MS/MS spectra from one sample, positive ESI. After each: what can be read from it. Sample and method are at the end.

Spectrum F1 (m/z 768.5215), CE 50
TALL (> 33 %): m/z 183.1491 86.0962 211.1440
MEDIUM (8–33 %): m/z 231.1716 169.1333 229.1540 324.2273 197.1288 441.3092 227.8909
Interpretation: By mass alone: 169.1333 C9H17N2O+, 86.0962 C5H12N+. Possible markers: 86.0962 (leucine or isoleucine immonium). No confident formula. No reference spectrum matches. It comes off at 107 s.

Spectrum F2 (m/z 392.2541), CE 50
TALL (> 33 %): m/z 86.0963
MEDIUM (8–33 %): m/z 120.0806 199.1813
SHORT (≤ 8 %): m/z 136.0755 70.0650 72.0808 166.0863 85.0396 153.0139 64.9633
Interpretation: [M+H]+ of C21H33N3O4; a weak lead is Leu-Leu-Phe, CC(C)CC(N)C(=O)NC(CC(C)C)C(=O)NC(Cc1ccccc1)C(=O)O or something close to it. A better scan would help confirm this. Estimated probability 0.52. It comes off at 108 s.
Annotated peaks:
  136.0755: C8H10NO+
  120.0806: C8H10N+
  86.0963: C5H12N+
  70.0650: C4H8N+
Chance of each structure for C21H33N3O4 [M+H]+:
  Leu-Leu-Phe, CC(C)CC(N)C(=O)NC(CC(C)C)C(=O)NC(Cc1ccccc1)C(=O)O: 19%
  Ile-Leu-Phe, CCC(C)C(N)C(=O)NC(CC(C)C)C(=O)NC(Cc1ccccc1)C(=O)O: 5%
  Leu-Ile-Phe, CCC(C)C(NC(=O)C(N)CC(C)C)C(=O)NC(Cc1ccccc1)C(=O)O: 4%
  Ile-Ile-Phe, CCC(C)C(N)C(=O)NC(C(=O)NC(Cc1ccccc1)C(=O)O)C(C)CC: 3%
  something else: 69%

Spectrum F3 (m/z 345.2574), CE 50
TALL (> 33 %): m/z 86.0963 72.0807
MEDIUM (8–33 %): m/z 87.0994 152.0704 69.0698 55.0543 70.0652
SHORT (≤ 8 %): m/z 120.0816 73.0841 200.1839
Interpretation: [M+H]+ of C17H33N3O4; a weak lead is Leu-Ile-Val, CCC(C)C(NC(=O)C(N)CC(C)C)C(=O)NC(C(=O)O)C(C)C or something close to it. The selected precursor is its M+1 isotope peak. Estimated probability 0.51. It comes off at 100 s.

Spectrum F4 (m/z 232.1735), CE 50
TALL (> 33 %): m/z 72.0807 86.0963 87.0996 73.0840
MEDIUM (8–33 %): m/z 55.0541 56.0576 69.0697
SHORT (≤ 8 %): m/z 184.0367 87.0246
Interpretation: [M+H]+ of C11H22N2O3; a weak lead is ValylIsoleucine, CCC(C)C(NC(=O)C(N)C(C)C)C(=O)O or something close to it. The selected precursor is its M+1 isotope peak. Estimated probability 0.51. It comes off at 99 s.

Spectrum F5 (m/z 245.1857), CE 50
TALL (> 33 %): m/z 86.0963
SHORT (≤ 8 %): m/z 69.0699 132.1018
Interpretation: [M+H]+ of C12H24N2O3; a weak lead is H-Leu-Ile-OH, CCC(C)C(NC(=O)C(N)CC(C)C)C(=O)O or something close to it. Estimated probability 0.52. It comes off at 107 s.
Annotated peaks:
  86.0963: C5H12N+ (C7H13NO3 lost)
  69.0699: C5H9+ (C7H16N2O3 lost)
Chance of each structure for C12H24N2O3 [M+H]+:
  Isoleucylisoleucine, CCC(C)C(N)C(=O)NC(C(=O)O)C(C)CC: 6%
  Leucylleucine, CC(C)CC(N)C(=O)NC(CC(C)C)C(=O)O: 5%
  H-Leu-Ile-OH, CCC(C)C(NC(=O)C(N)CC(C)C)C(=O)O: 5%
  H-Ile-Leu-OH, CCC(C)C(N)C(=O)NC(CC(C)C)C(=O)O: 4%
  something else: 80%

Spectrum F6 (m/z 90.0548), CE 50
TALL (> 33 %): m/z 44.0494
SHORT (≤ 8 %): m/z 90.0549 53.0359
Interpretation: Ion C3H8NO2+, likely [M+H]+ of C3H7NO2; structure open. A better scan would help confirm this. Estimated probability 0.71. It comes off at 101 s.
Annotated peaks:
  90.0549: C3H8NO2+ precursor
  44.0494: C2H6N+ (CH2O2 lost)
Chance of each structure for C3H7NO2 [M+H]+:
  Alanine, CC(N)C(=O)O: 31%
  something else: 69%

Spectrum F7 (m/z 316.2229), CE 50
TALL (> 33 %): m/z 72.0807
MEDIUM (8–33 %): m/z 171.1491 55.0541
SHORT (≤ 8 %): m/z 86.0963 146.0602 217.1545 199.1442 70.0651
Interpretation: Likely CC(C)C(N)C(=O)NC(C(=O)NC(C(=O)O)C(C)C)C(C)C or a close isomer (C15H29N3O4, [M+H]+). Likely class: Polypeptides. Estimated probability 0.77. It comes off at 105 s.
Annotated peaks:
  171.1491: C9H19N2O+ (C6H11NO3 lost)
  86.0963: C5H12N+
  72.0807: C4H10N+
  55.0541: C4H7+
Chance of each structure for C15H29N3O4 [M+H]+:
  CC(C)C(N)C(=O)NC(C(=O)NC(C(=O)O)C(C)C)C(C)C: 77%
  something else: 23%

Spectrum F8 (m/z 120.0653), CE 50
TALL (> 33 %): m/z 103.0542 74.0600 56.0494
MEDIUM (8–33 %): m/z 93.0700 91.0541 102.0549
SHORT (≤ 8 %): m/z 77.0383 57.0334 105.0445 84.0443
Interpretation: The ion is C4H10NO3+. It comes off at 106 s.

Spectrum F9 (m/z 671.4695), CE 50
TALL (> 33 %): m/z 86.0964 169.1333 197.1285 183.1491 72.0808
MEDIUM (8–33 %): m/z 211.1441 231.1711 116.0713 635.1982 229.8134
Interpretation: By mass alone: 169.1333 C9H17N2O+, 86.0964 C5H12N+, 72.0808 C4H10N+. Possible markers: 86.0964 (leucine or isoleucine immonium). Tentative formulas, best first: C33H63N6O8+ 0.29. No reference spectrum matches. It comes off at 106 s.

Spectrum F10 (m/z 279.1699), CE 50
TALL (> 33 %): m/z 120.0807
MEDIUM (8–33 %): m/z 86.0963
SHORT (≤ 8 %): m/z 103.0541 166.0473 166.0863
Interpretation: [M+H]+ of C15H22N2O3; a weak lead is H-Phe-Leu-OH, CC(C)CC(NC(=O)C(N)Cc1ccccc1)C(=O)O or something close to it. Likely class: Carboxylic acids and derivatives. Estimated probability 0.54. It comes off at 100 s.
Annotated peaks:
  120.0807: C8H10N+ (C7H13NO3 lost)
  103.0541: C8H7+ (C7H16N2O3 lost)
  86.0963: C5H12N+ (C10H11NO3 lost)

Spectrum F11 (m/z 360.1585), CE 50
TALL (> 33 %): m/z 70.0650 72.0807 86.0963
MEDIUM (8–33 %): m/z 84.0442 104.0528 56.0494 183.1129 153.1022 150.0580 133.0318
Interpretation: Ion C15H26N3O5S+, likely [M+H]+ of C15H25N3O5S; structure open. Estimated probability 0.71. It comes off at 106 s.
Annotated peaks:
  183.1129: C9H15N2O2+ (C6H11NO3S lost)
  153.1022: C8H13N2O+
  150.0580: C5H12NO2S+
  133.0318: C5H9O2S+
  104.0528: C4H10NS+
  86.0963: C5H12N+
  84.0442: C4H6NO+
  72.0807: C4H10N+
  70.0650: C4H8N+
  56.0494: C3H6N+

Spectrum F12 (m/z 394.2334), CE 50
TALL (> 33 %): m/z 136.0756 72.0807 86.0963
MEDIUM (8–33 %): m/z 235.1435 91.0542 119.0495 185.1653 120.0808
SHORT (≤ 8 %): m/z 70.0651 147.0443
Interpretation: [M+H]+ of C20H31N3O5; a weak lead is Tyr-Val-Leu, CC(C)CC(NC(=O)C(NC(=O)C(N)Cc1ccc(O)cc1)C(C)C)C(=O)O or something close to it. Estimated probability 0.52. It comes off at 107 s.
Annotated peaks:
  235.1435: C13H19N2O2+ (C7H13NO3 lost)
  185.1653: C10H21N2O+
  136.0756: C8H10NO+
  120.0808: C8H10N+
  119.0495: C8H7O+
  91.0542: C7H7+
  86.0963: C5H12N+
  72.0807: C4H10N+
  70.0651: C4H8N+
Chance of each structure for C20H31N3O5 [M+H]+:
  Tyr-Val-Leu, CC(C)CC(NC(=O)C(NC(=O)C(N)Cc1ccc(O)cc1)C(C)C)C(=O)O: 25%
  Tyr-Val-Ile, CCC(C)C(NC(=O)C(NC(=O)C(N)Cc1ccc(O)cc1)C(C)C)C(=O)O: 7%
  something else: 68%

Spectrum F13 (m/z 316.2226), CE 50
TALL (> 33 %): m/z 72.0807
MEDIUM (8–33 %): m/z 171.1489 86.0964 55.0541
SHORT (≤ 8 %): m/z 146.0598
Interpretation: Likely CC(C)C(N)C(=O)NC(C(=O)NC(C(=O)O)C(C)C)C(C)C or a close isomer (C15H29N3O4, [M+H]+). Estimated probability 0.77. It comes off at 100 s.
Annotated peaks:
  171.1489: C9H19N2O+ (C6H11NO3 lost)
  86.0964: C5H12N+
  72.0807: C4H10N+
  55.0541: C4H7+
Chance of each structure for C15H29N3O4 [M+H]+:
  CC(C)C(N)C(=O)NC(C(=O)NC(C(=O)O)C(C)C)C(C)C: 77%
  something else: 23%

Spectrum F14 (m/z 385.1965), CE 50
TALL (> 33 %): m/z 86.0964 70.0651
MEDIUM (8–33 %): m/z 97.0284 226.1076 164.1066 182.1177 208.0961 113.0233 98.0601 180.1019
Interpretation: Precursor loses C8H13NO5 to 182.1177. Tentative formulas, best first: C18H29N2O7+ 0.84. If right, neutral C18H28N2O7, [M+H]+. Under C18H29N2O7+: fragments: 226.1076 C11H16NO4+, 208.0961 C11H14NO3+, 182.1177 C10H16NO2+, 180.1019 C10H14NO2+, 164.1066 C10H14NO+, 113.0233 C5H5O3+, 98.0601 C5H8NO+, 97.0284 C5H5O2+, 86.0964 C5H12N+, 70.0651 C4H8N+. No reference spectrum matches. It comes off at 106 s.

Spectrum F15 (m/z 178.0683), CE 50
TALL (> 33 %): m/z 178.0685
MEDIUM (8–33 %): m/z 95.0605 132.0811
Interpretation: The ion is C10H12NS+. A better scan would help confirm this. It comes off at 100 s.

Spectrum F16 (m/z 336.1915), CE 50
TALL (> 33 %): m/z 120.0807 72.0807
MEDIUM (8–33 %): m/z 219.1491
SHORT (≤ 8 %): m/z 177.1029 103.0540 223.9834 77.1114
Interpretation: Ion C17H26N3O4+, likely [M+H]+ of C17H25N3O4; structure open. Estimated probability 1.00. It comes off at 108 s.
Annotated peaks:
  219.1491: C13H19N2O+ (C4H7NO3 lost)
  120.0807: C8H10N+
  72.0807: C4H10N+
Chance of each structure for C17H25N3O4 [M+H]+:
  Phe-Val-Ala, CC(NC(=O)C(NC(=O)C(N)Cc1ccccc1)C(C)C)C(=O)O: 30%
  Val-Phe-Ala, CC(NC(=O)C(Cc1ccccc1)NC(=O)C(N)C(C)C)C(=O)O: 9%
  Val-Ala-Phe, CC(NC(=O)C(N)C(C)C)C(=O)NC(Cc1ccccc1)C(=O)O: 4%
  something else: 57%

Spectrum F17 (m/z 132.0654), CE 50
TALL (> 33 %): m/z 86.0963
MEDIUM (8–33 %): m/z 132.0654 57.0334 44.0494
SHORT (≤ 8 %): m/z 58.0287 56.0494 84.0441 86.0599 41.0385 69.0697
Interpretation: The ion is C5H10NO3+. Some main peaks are unassigned, so the spectrum may be mixed. The spectrum may be mixed. It comes off at 107 s.

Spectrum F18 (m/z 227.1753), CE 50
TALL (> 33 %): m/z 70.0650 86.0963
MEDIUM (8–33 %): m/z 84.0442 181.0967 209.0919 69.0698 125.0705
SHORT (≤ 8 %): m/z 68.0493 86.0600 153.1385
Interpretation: The ion is C12H23N2O2+. A better scan would help confirm this. Estimated probability 0.97. The spectrum may be mixed. It comes off at 105 s.
Annotated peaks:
  153.1385: C9H17N2+ (C3H6O2 lost)
  125.0705: C6H9N2O+ (C6H14O lost)
  86.0963: C5H12N+ (C7H11NO2 lost)
  86.0600: C4H8NO+ (C8H15NO lost)
  84.0442: C4H6NO+ (C8H17NO lost)
  70.0650: C4H8N+ (C8H15NO2 lost)
  69.0698: C5H9+ (C7H14N2O2 lost)
  68.0493: C4H6N+ (C8H17NO2 lost)

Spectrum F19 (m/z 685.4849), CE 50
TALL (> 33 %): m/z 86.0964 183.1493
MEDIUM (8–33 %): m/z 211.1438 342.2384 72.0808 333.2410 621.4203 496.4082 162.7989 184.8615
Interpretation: By mass alone: 86.0964 C5H12N+, 72.0808 C4H10N+. Possible markers: 86.0964 (leucine or isoleucine immonium). No confident formula. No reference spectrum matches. It comes off at 106 s.

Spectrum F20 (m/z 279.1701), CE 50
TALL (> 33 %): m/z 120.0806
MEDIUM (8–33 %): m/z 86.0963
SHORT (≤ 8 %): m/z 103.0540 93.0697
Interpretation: [M+H]+ of C15H22N2O3; a weak lead is H-Phe-Leu-OH, CC(C)CC(NC(=O)C(N)Cc1ccccc1)C(=O)O or something close to it. Likely class: Carboxylic acids and derivatives. Estimated probability 0.55. It comes off at 105 s.
Annotated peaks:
  120.0806: C8H10N+ (C7H13NO3 lost)
  103.0540: C8H7+ (C7H16N2O3 lost)
  86.0963: C5H12N+ (C10H11NO3 lost)

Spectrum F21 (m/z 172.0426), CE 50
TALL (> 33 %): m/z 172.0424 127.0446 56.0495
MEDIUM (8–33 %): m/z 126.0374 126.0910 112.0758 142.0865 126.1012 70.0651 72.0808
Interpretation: Tentative composition C7H10NO2S+. Estimated probability 0.51. The spectrum may be mixed. It comes off at 99 s.
Annotated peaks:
  172.0424: C7H10NO2S+ precursor
  126.0374: C6H8NS+ (CH2O2 lost)
  112.0758: C6H10NO+ (COS lost)
  72.0808: C4H10N+ (C3O2S lost)
  70.0651: C4H8N+ (C3H2O2S lost)
  56.0495: C3H6N+ (C4H4O2S lost)

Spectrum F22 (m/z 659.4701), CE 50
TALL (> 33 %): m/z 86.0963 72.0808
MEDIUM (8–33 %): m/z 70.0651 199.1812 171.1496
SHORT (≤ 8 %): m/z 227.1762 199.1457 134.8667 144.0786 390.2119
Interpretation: Tentative composition C32H63N6O8+. Estimated probability 0.84. It comes off at 108 s.
Annotated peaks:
  390.2119: C18H32NO8+
  227.1762: C12H23N2O2+
  199.1812: C11H23N2O+
  171.1496: C9H19N2O+
  86.0963: C5H12N+
  72.0808: C4H10N+
  70.0651: C4H8N+
Chance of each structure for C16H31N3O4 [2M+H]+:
  Val-Leu-Val, CC(C)CC(NC(=O)C(N)C(C)C)C(=O)NC(C(=O)O)C(C)C: 18%
  Val-Val-Ile, CCC(C)C(NC(=O)C(NC(=O)C(N)C(C)C)C(C)C)C(=O)O: 8%
  Val-Ile-Val, CCC(C)C(NC(=O)C(N)C(C)C)C(=O)NC(C(=O)O)C(C)C: 5%
  Val-Val-Leu, CC(C)CC(NC(=O)C(NC(=O)C(N)C(C)C)C(C)C)C(=O)O: 4%
  something else: 65%

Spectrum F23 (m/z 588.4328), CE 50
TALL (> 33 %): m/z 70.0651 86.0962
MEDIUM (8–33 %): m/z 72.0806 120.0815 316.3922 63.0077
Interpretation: By mass alone: 86.0962 C5H12N+, 72.0806 C4H10N+, 70.0651 C4H8N+. Possible markers: 86.0962 (leucine or isoleucine immonium), 70.0651 (proline immonium). No confident formula. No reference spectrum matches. It comes off at 107 s.

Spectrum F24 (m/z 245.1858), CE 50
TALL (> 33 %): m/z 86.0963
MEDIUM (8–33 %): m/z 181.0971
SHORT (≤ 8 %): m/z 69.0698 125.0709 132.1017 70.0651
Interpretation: [M+H]+ of C12H24N2O3; a weak lead is H-Leu-Ile-OH, CCC(C)C(NC(=O)C(N)CC(C)C)C(=O)O or something close to it. Likely class: Carboxylic acids and derivatives. Estimated probability 0.57. It comes off at 103 s.
Annotated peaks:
  125.0709: C6H9N2O+ (C6H16O2 lost)
  86.0963: C5H12N+ (C7H13NO3 lost)
  69.0698: C5H9+ (C7H16N2O3 lost)

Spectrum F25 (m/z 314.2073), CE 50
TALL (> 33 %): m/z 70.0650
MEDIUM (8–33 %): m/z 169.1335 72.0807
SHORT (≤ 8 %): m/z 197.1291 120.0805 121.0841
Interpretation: [M+H]+ of C15H27N3O4; a weak lead is Pro-Val-Val, CC(C)C(NC(=O)C(NC(=O)C1CCCN1)C(C)C)C(=O)O or something close to it. Estimated probability 0.67. It comes off at 105 s.
Annotated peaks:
  169.1335: C9H17N2O+ (C6H11NO3 lost)
  72.0807: C4H10N+
  70.0650: C4H8N+
Chance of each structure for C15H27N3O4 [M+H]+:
  Pro-Val-Val, CC(C)C(NC(=O)C(NC(=O)C1CCCN1)C(C)C)C(=O)O: 67%
  something else: 33%

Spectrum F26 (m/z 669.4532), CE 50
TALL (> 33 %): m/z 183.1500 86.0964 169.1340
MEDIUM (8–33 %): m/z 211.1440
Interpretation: Tentative composition C33H61N6O8+. Estimated probability 0.72. It comes off at 108 s.
Annotated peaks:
  211.1440: C11H19N2O2+
  183.1500: C10H19N2O+
  169.1340: C9H17N2O+
  86.0964: C5H12N+

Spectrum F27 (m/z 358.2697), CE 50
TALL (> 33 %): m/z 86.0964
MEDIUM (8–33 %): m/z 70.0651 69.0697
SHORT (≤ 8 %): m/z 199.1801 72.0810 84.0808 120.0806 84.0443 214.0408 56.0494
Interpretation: Ion C18H36N3O4+, likely [M+H]+ of C18H35N3O4; structure open. Estimated probability 0.91. It comes off at 108 s.
Annotated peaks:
  199.1801: C11H23N2O+ (C7H13NO3 lost)
  120.0806: C8H10N+
  86.0964: C5H12N+
  84.0808: C5H10N+
  84.0443: C4H6NO+
  72.0810: C4H10N+
  70.0651: C4H8N+
  69.0697: C5H9+
Chance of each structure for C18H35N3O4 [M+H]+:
  Leu-leu-leu, CC(C)CC(N)C(=O)NC(CC(C)C)C(=O)NC(CC(C)C)C(=O)O: 15%
  Ile-Ile-Ile, CCC(C)C(N)C(=O)NC(C(=O)NC(C(=O)O)C(C)CC)C(C)CC: 4%
  something else: 81%

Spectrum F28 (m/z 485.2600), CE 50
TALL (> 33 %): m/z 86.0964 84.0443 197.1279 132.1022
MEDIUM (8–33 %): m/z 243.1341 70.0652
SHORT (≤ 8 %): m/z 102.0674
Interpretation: Tentative composition C22H37N4O8+. Estimated probability 0.68. It comes off at 108 s.
Annotated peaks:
  243.1341: C11H19N2O4+
  197.1279: C10H17N2O2+
  132.1022: C6H14NO2+
  86.0964: C5H12N+
  84.0443: C4H6NO+
  70.0652: C4H8N+

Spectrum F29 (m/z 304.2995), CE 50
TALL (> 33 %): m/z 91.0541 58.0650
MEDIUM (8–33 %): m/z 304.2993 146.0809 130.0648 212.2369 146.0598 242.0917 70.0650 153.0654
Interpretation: Likely Benzododecinium, CCCCCCCCCCCC[N+](C)(C)Cc1ccccc1 or a close isomer (C21H38N, [M]+). Estimated probability 0.82. It comes off at 101 s.
Annotated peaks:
  304.2993: C21H38N+ precursor
  212.2369: C14H30N+ (C7H8 lost)
  91.0541: C7H7+
  70.0650: C4H8N+
  58.0650: C3H8N+
Chance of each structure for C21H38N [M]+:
  Benzododecinium, CCCCCCCCCCCC[N+](C)(C)Cc1ccccc1: 31%
  something else: 69%

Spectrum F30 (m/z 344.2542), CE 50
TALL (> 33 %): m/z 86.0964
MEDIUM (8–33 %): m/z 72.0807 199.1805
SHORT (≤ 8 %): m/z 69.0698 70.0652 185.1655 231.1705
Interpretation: [M+H]+ of C17H33N3O4; a weak lead is Leu-Ile-Val, CCC(C)C(NC(=O)C(N)CC(C)C)C(=O)NC(C(=O)O)C(C)C or something close to it. Estimated probability 0.52. It comes off at 103 s.
Annotated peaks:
  199.1805: C11H23N2O+ (C6H11NO3 lost)
  86.0964: C5H12N+
  72.0807: C4H10N+
  69.0698: C5H9+
Chance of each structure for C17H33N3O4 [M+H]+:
  Ile-Ile-Val, CCC(C)C(N)C(=O)NC(C(=O)NC(C(=O)O)C(C)C)C(C)CC: 18%
  Leu-Ile-Val, CCC(C)C(NC(=O)C(N)CC(C)C)C(=O)NC(C(=O)O)C(C)C: 7%
  Ile-Leu-Val, CCC(C)C(N)C(=O)NC(CC(C)C)C(=O)NC(C(=O)O)C(C)C: 7%
  Leu-Leu-Val, CC(C)CC(N)C(=O)NC(CC(C)C)C(=O)NC(C(=O)O)C(C)C: 5%
  something else: 63%

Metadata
Sample origin: Escherichia coli
Instrument: Thermo Orbitrap Exploris 240
Sample: dose: 4x MIC; strain: clinical isolate; material: culture supernatant; time: 4 h
Project: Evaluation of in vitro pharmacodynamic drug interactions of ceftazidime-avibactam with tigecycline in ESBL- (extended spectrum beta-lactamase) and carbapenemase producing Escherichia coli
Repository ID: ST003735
